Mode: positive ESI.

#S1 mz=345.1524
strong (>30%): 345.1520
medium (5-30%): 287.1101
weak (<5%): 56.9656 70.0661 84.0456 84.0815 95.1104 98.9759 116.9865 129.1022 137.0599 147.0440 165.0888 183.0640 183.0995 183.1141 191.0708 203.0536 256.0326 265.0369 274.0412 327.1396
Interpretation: Losses from the precursor: C6H10O5 to 183.0995, C6H12O6 to 165.0888. Small ions: 137.0599 C8H9O2+, 129.1022 C6H13N2O+. Energy setting: 27.5.

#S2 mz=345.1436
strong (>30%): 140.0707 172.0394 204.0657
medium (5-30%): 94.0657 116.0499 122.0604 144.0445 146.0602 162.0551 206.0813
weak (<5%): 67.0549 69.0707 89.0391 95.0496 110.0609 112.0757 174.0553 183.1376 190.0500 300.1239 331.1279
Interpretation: Small ions: 140.0707 C7H10NO2+, 122.0604 C7H8NO+, 116.0499 C8H6N+, 94.0657 C6H8N+. Energy setting: 27.5.

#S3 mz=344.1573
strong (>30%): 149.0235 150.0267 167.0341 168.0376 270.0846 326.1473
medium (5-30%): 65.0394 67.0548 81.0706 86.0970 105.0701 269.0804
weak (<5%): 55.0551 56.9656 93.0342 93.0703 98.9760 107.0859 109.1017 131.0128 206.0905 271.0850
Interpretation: Losses from the precursor: H2O to 326.1473. Small ions: 105.0701 C8H9+, 86.0970 C5H12N+. Energy setting: 27.5.

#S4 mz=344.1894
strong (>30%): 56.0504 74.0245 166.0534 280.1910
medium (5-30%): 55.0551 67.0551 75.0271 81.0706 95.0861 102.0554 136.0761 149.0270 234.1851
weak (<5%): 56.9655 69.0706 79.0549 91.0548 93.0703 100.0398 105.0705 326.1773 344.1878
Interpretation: Tentative composition C17H30NO4S+. (p = 0.83). Energy setting: 27.5.
Peak formulas, by exact mass: 344.1878 C17H30NO4S+ (precursor); 280.1910 C16H26NO3+ (CH4OS lost); 234.1851 C15H24NO+ (C2H6O3S lost); 166.0534 C5H12NO3S+ (C12H18O lost); 149.0270 C5H9O3S+ (C12H21NO lost); 136.0761 C8H10NO+; 105.0705 C8H9+; 102.0554 C4H8NO2+; 95.0861 C7H11+; 93.0703 C7H9+; 91.0548 C7H7+; 81.0706 C6H9+; 74.0245 C2H4NO2+; 67.0551 C5H7+; 56.0504 C3H6N+; 55.0551 C4H7+

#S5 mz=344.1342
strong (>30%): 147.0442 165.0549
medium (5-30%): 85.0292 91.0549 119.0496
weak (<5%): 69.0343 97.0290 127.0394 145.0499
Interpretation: [M+NH4]+ of C15H18O8; a weak lead is Coumaroyl Hexoside, O=C(C=Cc1ccc(O)cc1)OC1OC(CO)C(O)C(O)C1O or something close to it. Class: Cinnamic acids and derivatives. (p = 0.55). Energy setting: 27.5.
Ranked candidates for C15H18O8 [M+NH4]+: Coumaroyl Hexoside, O=C(C=Cc1ccc(O)cc1)OC1OC(CO)C(O)C(O)C1O, p=0.55; O=C(C=Cc1ccccc1O)OC1OC(CO)C(O)C(O)C1O, p=0.05; O=C(C=Cc1ccc(O)cc1)OCC1OC(O)C(O)C(O)C1O, p=0.04; O=C(O)C=Cc1ccc(OC2OC(CO)C(O)C(O)C2O)cc1, p=0.04; other, p=0.32
Peak formulas, by exact mass: 165.0549 C9H9O3+ (C6H13NO5 lost); 147.0442 C9H7O2+ (C6H15NO6 lost); 119.0496 C8H7O+; 91.0549 C7H7+; 85.0292 C4H5O2+

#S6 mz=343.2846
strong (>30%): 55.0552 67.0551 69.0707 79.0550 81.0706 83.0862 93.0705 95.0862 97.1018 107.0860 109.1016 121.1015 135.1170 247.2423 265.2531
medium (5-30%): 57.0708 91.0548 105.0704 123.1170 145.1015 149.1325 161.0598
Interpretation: Ion C20H39O4+, likely [M+H]+ of C20H38O4; structure open. (p = 0.74). Energy setting: 27.5.
Peak formulas, by exact mass: 265.2531 C18H33O+ (C2H6O3 lost); 247.2423 C18H31+ (C2H8O4 lost); 149.1325 C11H17+ (C9H22O4 lost); 145.1015 C11H13+ (C9H26O4 lost); 135.1170 C10H15+; 123.1170 C9H15+; 121.1015 C9H13+; 109.1016 C8H13+; 107.0860 C8H11+; 105.0704 C8H9+; 97.1018 C7H13+; 95.0862 C7H11+; 93.0705 C7H9+; 91.0548 C7H7+; 83.0862 C6H11+; 81.0706 C6H9+; 79.0550 C6H7+; 69.0707 C5H9+; 67.0551 C5H7+; 57.0708 C4H9+; 55.0552 C4H7+

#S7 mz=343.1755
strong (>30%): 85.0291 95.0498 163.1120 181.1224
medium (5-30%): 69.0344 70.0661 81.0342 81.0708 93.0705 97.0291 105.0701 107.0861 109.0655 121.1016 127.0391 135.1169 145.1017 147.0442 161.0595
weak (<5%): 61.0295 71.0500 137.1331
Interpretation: Losses from the precursor: C6H10O5 to 181.1224, C6H12O6 to 163.1120. Small ions: 163.1120 C11H15O+, 145.1017 C11H13+, 135.1169 C10H15+, 127.0391 C6H7O3+, 121.1016 C9H13+, 107.0861 C8H11+, 105.0701 C8H9+, 93.0705 C7H9+. Energy setting: 27.5.

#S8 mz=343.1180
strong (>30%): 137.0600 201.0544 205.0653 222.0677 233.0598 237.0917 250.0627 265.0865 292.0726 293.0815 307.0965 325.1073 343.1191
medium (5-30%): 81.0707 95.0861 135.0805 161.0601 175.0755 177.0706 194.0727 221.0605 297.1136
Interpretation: [M+H]+ of C19H18O6; a weak lead is Decarboxylated 8,5'-diferulic acid, COc1cc(C=Cc2cc(C=CC(=O)O)cc(OC)c2O)ccc1O or something close to it. (p = 0.53). Energy setting: 27.5.
Ranked candidates for C19H18O6 [M+H]+: Decarboxylated 8,5'-diferulic acid, COc1cc(C=Cc2cc(C=CC(=O)O)cc(OC)c2O)ccc1O, p=0.08; COc1cc(C=Cc2cc(O)c(OC)cc2C=CC(=O)O)ccc1O, p=0.08; other, p=0.84
Peak formulas, by exact mass: 343.1191 C19H19O6+ (precursor); 325.1073 C19H17O5+ (H2O lost); 307.0965 C19H15O4+ (2 H2O lost); 297.1136 C18H17O4+ (CH2O2 lost); 293.0815 C18H13O4+ (CH6O2 lost); 292.0726 C18H12O4+•; 265.0865 C17H13O3+ (C2H6O3 lost); 250.0627 C16H10O3+•; 237.0917 C16H13O2+ (C3H6O4 lost); 233.0598 C16H9O2+ (C3H10O4 lost); 222.0677 C15H10O2+•; 221.0605 C15H9O2+ (C4H10O4 lost); 205.0653 C15H9O+ (C4H10O5 lost); 201.0544 C12H9O3+ (C7H10O3 lost); 194.0727 C14H10O+•; 177.0706 C14H9+ (C5H10O6 lost); 175.0755 C11H11O2+ (C8H8O4 lost); 161.0601 C10H9O2+ (C9H10O4 lost); 137.0600 C8H9O2+; 135.0805 C9H11O+; 95.0861 C7H11+; 81.0707 C6H9+

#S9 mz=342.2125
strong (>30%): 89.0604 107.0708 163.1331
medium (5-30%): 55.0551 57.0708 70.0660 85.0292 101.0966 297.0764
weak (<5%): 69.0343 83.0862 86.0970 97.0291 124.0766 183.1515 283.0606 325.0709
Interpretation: [M+NH4]+ of C14H28O8; probably CCCCOCCOCCOC1OC(CO)C(O)C(O)C1O or a near isomer. Class: Organooxygen compounds. (p = 0.73). Energy setting: 27.5.
Ranked candidates for C14H28O8 [M+NH4]+: CCCCOCCOCCOC1OC(CO)C(O)C(O)C1O, p=0.73; other, p=0.27
Peak formulas, by exact mass: 163.1331 C8H19O3+ (C6H13NO5 lost); 107.0708 C4H11O3+; 101.0966 C6H13O+; 97.0291 C5H5O2+; 89.0604 C4H9O2+; 85.0292 C4H5O2+; 83.0862 C6H11+; 69.0343 C4H5O+; 57.0708 C4H9+; 55.0551 C4H7+

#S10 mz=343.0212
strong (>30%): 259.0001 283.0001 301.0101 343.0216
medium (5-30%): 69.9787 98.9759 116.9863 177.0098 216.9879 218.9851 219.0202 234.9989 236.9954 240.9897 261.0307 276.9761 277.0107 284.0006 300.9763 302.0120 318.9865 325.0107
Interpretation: Likely metal adduct ion. (p = 0.54). Energy setting: 27.5.

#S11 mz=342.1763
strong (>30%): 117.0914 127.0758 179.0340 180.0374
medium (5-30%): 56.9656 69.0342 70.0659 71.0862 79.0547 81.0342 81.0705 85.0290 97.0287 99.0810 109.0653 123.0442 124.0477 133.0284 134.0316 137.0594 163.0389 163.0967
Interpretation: Small ions: 163.0967 C7H15O4+, 127.0758 C7H11O2+, 123.0442 C7H7O2+, 117.0914 C6H13O2+, 109.0653 C7H9O+, 99.0810 C6H11O+, 97.0287 C5H5O2+, 85.0290 C4H5O2+, 79.0547 C6H7+. Energy setting: 27.5.

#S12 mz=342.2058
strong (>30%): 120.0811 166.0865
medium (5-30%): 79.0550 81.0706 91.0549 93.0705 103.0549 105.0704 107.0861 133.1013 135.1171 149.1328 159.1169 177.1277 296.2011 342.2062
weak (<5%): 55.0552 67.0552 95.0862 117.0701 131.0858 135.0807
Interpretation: Tentative composition C21H28NO3+. (p = 0.74). Energy setting: 27.5.
Peak formulas, by exact mass: 342.2062 C21H28NO3+ (precursor); 296.2011 C20H26NO+ (CH2O2 lost); 177.1277 C12H17O+ (C9H11NO2 lost); 166.0865 C9H12NO2+ (C12H16O lost); 159.1169 C12H15+ (C9H13NO3 lost); 149.1328 C11H17+ (C10H11NO3 lost); 135.1171 C10H15+; 135.0807 C9H11O+; 133.1013 C10H13+; 120.0811 C8H10N+; 117.0701 C9H9+; 107.0861 C8H11+; 105.0704 C8H9+; 103.0549 C8H7+; 95.0862 C7H11+; 93.0705 C7H9+; 91.0549 C7H7+; 81.0706 C6H9+; 79.0550 C6H7+; 67.0552 C5H7+

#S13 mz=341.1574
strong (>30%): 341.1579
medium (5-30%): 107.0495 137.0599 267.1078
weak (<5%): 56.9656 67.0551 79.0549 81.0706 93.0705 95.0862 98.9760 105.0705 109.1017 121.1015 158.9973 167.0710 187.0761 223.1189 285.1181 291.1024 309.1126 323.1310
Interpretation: Small ions: 137.0599 C8H9O2+, 121.1015 C9H13+, 109.1017 C8H13+, 107.0495 C7H7O+, 105.0705 C8H9+, 93.0705 C7H9+. Energy setting: 27.5.

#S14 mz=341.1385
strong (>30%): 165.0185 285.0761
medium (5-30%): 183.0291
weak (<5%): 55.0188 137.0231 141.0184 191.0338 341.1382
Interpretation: [M+H]+ of C20H20O5; probably 6-Prenylnaringenin, CC(C)=CCc1c(O)cc2c(c1O)C(=O)CC(c1ccc(O)cc1)O2 or a near isomer. Class: Flavonoids. (p = 0.88). Energy setting: 27.5.
Ranked candidates for C20H20O5 [M+H]+: 8-Prenylnaringenin, CC(C)=CCc1c(O)cc(O)c2c1OC(c1ccc(O)cc1)CC2=O, p=0.30; 6-Prenylnaringenin, CC(C)=CCc1c(O)cc2c(c1O)C(=O)CC(c1ccc(O)cc1)O2, p=0.21; other, p=0.49
Peak formulas, by exact mass: 341.1382 C20H21O5+ (precursor); 285.0761 C16H13O5+ (C4H8 lost); 183.0291 C8H7O5+ (C12H14 lost); 165.0185 C8H5O4+ (C12H16O lost); 141.0184 C6H5O4+

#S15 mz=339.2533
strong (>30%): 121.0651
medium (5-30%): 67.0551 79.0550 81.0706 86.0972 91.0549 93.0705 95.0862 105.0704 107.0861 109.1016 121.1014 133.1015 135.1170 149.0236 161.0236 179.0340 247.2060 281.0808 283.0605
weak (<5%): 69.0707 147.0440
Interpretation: Likely the lipid MG 17:3 (C20H34O4, [M+H]+). (p = 0.74). Energy setting: 27.5.
Peak formulas, by exact mass: 247.2060 C17H27O+ (C3H8O3 lost); 147.0440 C9H7O2+ (C11H28O2 lost); 135.1170 C10H15+; 133.1015 C10H13+; 121.1014 C9H13+; 121.0651 C8H9O+; 109.1016 C8H13+; 107.0861 C8H11+; 105.0704 C8H9+; 95.0862 C7H11+; 93.0705 C7H9+; 91.0549 C7H7+; 81.0706 C6H9+; 79.0550 C6H7+; 69.0707 C5H9+; 67.0551 C5H7+

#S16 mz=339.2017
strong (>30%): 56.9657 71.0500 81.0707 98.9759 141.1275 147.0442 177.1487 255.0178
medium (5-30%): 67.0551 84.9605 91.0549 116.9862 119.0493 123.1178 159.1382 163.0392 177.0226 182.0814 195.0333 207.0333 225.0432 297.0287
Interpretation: Tentative composition C15H31O8+. (p = 0.57). Energy setting: 27.5.
Peak formulas, by exact mass: 177.1487 C9H21O3+ (C6H10O5 lost); 163.0392 C9H7O3+ (C6H24O5 lost); 159.1382 C9H19O2+ (C6H12O6 lost); 147.0442 C9H7O2+ (C6H24O6 lost); 141.1275 C9H17O+ (C6H14O7 lost); 123.1178 C9H15+; 119.0493 C8H7O+; 91.0549 C7H7+; 81.0707 C6H9+; 71.0500 C4H7O+; 67.0551 C5H7+

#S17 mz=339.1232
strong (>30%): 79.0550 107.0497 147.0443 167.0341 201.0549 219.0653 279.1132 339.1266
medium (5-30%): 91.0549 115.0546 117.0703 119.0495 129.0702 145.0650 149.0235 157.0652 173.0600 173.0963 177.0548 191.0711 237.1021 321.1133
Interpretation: Losses from the precursor: H2O to 321.1133. Small ions: 129.0702 C10H9+, 117.0703 C9H9+, 115.0546 C9H7+, 107.0497 C7H7O+. Energy setting: 27.5.

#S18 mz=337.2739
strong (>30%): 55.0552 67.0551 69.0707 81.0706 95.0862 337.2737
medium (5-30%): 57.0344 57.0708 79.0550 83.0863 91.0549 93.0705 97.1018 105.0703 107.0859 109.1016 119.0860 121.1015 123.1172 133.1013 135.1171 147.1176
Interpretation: Likely the lipid MG 18:2 (C21H38O4, [M+H-H2O]+). (p = 0.70). Energy setting: 27.5.
Peak formulas, by exact mass: 337.2737 C21H37O3+ (precursor); 147.1176 C11H15+ (C10H22O3 lost); 135.1171 C10H15+; 133.1013 C10H13+; 123.1172 C9H15+; 121.1015 C9H13+; 119.0860 C9H11+; 109.1016 C8H13+; 107.0859 C8H11+; 105.0703 C8H9+; 97.1018 C7H13+; 95.0862 C7H11+; 93.0705 C7H9+; 91.0549 C7H7+; 83.0863 C6H11+; 81.0706 C6H9+; 79.0550 C6H7+; 69.0707 C5H9+; 67.0551 C5H7+; 57.0708 C4H9+; 57.0344 C3H5O+; 55.0552 C4H7+

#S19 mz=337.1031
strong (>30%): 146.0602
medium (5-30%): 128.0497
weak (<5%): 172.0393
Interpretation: Tentative formulas, best first: C15H17N2O7+ (90% of fragment height). Top candidate: [M+H]+ of C15H16N2O7. Under C15H17N2O7+: assigned ions: 146.0602 C9H8NO+, 128.0497 C9H6N+. Energy setting: 27.5.

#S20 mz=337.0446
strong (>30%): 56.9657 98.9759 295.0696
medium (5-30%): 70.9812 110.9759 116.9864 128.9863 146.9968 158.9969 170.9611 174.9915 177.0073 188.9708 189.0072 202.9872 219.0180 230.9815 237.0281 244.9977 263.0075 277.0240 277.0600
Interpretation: Probably not a sample metabolite as such: calcium adduct ion, CaC10H17O10+. (p = 0.92). Energy setting: 27.5.

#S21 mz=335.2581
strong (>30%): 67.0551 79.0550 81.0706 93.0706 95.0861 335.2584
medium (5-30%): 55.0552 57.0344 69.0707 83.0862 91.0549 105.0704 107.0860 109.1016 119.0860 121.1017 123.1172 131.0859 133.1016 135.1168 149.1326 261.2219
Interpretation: A weak lead: MG 18:3, C21H36O4, [M+H-H2O]+. (p = 0.60). Energy setting: 27.5.
Peak formulas, by exact mass: 335.2584 C21H35O3+ (precursor); 261.2219 C18H29O+ (C3H6O2 lost); 149.1326 C11H17+ (C10H18O3 lost); 135.1168 C10H15+; 133.1016 C10H13+; 131.0859 C10H11+; 123.1172 C9H15+; 121.1017 C9H13+; 119.0860 C9H11+; 109.1016 C8H13+; 107.0860 C8H11+; 105.0704 C8H9+; 95.0861 C7H11+; 93.0706 C7H9+; 91.0549 C7H7+; 83.0862 C6H11+; 81.0706 C6H9+; 79.0550 C6H7+; 69.0707 C5H9+; 67.0551 C5H7+; 57.0344 C3H5O+; 55.0552 C4H7+

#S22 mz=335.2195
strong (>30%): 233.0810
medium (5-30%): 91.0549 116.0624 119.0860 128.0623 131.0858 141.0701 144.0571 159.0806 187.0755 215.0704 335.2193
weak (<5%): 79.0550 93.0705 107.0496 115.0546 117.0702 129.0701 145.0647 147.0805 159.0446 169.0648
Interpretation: Small ions: 131.0858 C10H11+, 119.0860 C9H11+. Energy setting: 27.5.

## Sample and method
Study organism: Rhynchosia volubilis
Acquired on: Q Exactive
Dataset: Reference metabolome of Rhynchosia volubilis, several tissues, redundant spectra removed
